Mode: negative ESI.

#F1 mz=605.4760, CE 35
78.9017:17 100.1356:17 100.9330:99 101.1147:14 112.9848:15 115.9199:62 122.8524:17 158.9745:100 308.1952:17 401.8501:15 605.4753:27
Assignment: Ion formula C35H66NaO6-; adduct and structure open. This ion alone may not settle the call. Some main peaks are unassigned, so the spectrum may be mixed. The spectrum may be mixed. It comes off at 7.8 min.

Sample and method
Sample origin: Homo sapiens
MS platform: Obitrap ID-X Tribrid
This injection: method: HILIC, negative ESI, metabolomics; decomposition stage: Skeletonised; material: tibial bone; clinical group: deceased body donor; time: 834 days post-mortem
Title: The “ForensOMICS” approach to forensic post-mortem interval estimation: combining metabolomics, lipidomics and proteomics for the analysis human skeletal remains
